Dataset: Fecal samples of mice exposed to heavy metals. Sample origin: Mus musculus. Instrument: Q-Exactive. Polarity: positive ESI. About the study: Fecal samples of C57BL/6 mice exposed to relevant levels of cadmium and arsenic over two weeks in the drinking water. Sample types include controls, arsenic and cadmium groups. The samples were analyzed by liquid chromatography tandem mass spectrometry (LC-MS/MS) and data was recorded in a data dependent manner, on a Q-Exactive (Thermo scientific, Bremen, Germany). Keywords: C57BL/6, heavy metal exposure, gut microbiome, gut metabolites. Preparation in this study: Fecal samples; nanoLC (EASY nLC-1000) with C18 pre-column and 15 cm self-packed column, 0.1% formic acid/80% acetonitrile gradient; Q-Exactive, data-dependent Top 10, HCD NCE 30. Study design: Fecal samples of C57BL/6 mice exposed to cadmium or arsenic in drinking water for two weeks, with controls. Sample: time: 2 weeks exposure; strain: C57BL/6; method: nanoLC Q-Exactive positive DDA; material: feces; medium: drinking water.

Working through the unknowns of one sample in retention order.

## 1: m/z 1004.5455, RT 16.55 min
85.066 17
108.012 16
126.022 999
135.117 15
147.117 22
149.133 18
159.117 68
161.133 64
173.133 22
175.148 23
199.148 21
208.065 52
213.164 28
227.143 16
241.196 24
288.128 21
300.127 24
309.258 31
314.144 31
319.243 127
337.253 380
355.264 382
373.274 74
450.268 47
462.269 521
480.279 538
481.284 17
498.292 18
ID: By mass alone: 161.133 C12H17+, 159.117 C12H15+. Formula: undetermined. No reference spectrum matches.

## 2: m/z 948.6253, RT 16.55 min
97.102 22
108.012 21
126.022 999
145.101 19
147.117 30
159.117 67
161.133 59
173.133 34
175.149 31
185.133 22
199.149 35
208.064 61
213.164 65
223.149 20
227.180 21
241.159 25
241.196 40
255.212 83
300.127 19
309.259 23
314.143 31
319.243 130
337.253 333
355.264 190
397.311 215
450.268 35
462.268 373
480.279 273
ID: By mass alone: 161.133 C12H17+, 159.117 C12H15+. Formula: undetermined. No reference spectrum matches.

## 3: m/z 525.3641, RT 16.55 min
81.071 14
89.060 102 C4H9O2+
95.086 12
123.081 11
126.022 133
133.086 35
199.170 999 C12H23O2+
337.252 14
338.256 10
462.269 28
ID: Ion formula probably C26H53O10+.

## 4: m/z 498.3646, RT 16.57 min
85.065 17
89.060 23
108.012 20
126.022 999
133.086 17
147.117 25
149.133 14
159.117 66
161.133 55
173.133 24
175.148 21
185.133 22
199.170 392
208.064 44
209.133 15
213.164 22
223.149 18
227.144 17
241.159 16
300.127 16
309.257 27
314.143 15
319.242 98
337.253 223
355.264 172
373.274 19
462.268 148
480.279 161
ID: Ion formula C24H52NO9+; adduct and structure open. A better scan would help confirm this. Much of the strong signal is not assigned to this ion.

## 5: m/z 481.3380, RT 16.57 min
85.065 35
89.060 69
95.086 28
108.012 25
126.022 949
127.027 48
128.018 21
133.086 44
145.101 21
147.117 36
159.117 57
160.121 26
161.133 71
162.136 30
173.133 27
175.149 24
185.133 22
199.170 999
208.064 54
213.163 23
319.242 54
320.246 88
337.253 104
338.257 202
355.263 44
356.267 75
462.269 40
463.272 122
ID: By mass alone: 161.133 C12H17+, 159.117 C12H15+, 89.060 C4H9O2+. Formula: undetermined. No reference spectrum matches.

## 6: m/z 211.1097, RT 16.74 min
57.071 25
67.055 26
69.071 73 C5H9+
71.050 17
81.071 64 C6H9+
83.086 24
93.070 19
95.086 145 C7H11+
97.102 30
98.985 999 H4O4P+
105.034 271
105.071 16
107.086 50 C8H11+
109.066 19
109.102 130 C8H13+
119.086 59
123.081 53 C8H11O+ loss of H9O3P
123.117 27
133.102 142
135.118 27
137.097 22
137.133 25
147.117 56
151.112 157
175.113 16
175.149 92
193.123 80
193.159 17
ID: [M+H]+ of C8H19O4P; a weak lead is Di-n-butyl phosphate, CCCCOP(=O)(O)OCCCC or something close to it.
Candidates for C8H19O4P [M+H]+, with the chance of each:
- Di-n-butyl phosphate, CCCCOP(=O)(O)OCCCC (37%)
- other (63%)

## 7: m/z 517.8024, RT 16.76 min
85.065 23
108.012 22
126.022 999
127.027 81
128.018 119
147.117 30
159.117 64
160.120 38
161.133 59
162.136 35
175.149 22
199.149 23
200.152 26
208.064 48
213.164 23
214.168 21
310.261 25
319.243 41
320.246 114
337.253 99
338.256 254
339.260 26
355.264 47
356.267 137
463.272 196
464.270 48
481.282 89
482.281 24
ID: By mass alone: 161.133 C12H17+, 159.117 C12H15+. Formula: undetermined. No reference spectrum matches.

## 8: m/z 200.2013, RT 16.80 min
55.055 21 C4H7+
57.071 102 C4H9+
67.055 16 C5H7+
69.071 28 C5H9+
69.977 15
71.086 70 C5H11+
74.061 17 C3H8NO+
81.071 15 C6H9+
85.102 61 C6H13+
88.076 123 C4H10NO+
89.061 20
91.971 14
102.092 78 C5H12NO+ loss of C7H14
109.102 15 C8H13+ loss of C4H13NO
111.117 15 C8H15+ loss of C4H11NO
113.060 25
116.108 20 C6H14NO+ loss of C6H12
123.081 16
154.123 22
172.075 17
200.202 999 precursor
ID: [M+H]+ of C12H25NO; probably Dodecanamide, CCCCCCCCCCCC(N)=O or a near isomer. Class: Fatty Acyls.
Candidates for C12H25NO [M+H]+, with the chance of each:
- Dodecanamide, CCCCCCCCCCCC(N)=O (73%)
- other (27%)

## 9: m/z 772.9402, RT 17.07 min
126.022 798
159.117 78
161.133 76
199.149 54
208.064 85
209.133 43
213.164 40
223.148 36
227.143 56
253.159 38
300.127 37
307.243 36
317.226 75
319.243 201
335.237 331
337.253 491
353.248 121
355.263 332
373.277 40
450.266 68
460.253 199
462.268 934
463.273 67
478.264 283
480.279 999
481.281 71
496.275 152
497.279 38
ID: By mass alone: 161.133 C12H17+, 159.117 C12H15+. Formula: undetermined. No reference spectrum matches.

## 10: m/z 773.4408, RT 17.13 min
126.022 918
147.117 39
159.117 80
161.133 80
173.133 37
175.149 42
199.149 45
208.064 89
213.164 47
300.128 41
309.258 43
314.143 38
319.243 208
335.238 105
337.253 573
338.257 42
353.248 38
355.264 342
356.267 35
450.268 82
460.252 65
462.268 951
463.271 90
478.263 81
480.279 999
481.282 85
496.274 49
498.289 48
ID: By mass alone: 161.133 C12H17+, 159.117 C12H15+. Formula: undetermined. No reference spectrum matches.

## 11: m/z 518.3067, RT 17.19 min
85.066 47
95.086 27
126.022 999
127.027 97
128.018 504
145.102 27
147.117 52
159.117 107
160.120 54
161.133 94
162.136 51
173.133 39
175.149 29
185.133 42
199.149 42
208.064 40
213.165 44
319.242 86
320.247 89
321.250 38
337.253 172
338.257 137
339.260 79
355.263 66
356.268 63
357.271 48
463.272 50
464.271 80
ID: By mass alone: 161.133 C12H17+, 159.117 C12H15+, 147.117 C11H15+. Formula: undetermined. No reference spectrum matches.

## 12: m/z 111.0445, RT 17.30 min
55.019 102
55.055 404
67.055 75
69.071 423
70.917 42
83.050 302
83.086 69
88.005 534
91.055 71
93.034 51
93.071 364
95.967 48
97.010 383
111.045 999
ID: Ion C6H7O2+, likely [M+H]+ of C6H6O2; structure open.

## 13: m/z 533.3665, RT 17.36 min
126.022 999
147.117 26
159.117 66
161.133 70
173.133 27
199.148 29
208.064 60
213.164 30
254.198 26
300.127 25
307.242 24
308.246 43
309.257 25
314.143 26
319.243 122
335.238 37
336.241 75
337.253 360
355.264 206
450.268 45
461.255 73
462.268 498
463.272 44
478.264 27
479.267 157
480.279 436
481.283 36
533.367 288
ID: Ion formula C26H54NaO9+; adduct and structure open. Another ion of the same compound would help confirm this. Much of the strong signal is not assigned to this ion.

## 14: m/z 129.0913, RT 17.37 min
55.019 35
55.055 581 C4H7+ loss of C3H6O2
57.071 39
59.050 66 C3H7O+ loss of C4H6O
69.071 847 C5H9+ loss of C2H4O2
71.050 335 C4H7O+ loss of C3H6O
73.065 57 C4H9O+ loss of C3H4O
83.050 196 C5H7O+ loss of C2H6O
83.086 999 C6H11+ loss of CH2O2
93.070 68 C7H9+ loss of 2 H2O
101.060 39
111.044 369
111.081 272 C7H11O+ loss of H2O
111.117 43
129.092 153 precursor
ID: Ion C7H13O2+, likely [M+H]+ of C7H12O2; structure open.

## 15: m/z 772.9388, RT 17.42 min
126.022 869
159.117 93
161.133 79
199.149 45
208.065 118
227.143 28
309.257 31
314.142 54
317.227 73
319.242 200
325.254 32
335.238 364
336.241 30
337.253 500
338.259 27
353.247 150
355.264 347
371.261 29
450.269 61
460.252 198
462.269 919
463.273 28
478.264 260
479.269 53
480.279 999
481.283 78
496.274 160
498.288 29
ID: By mass alone: 161.133 C12H17+, 159.117 C12H15+. Formula: undetermined. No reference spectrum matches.
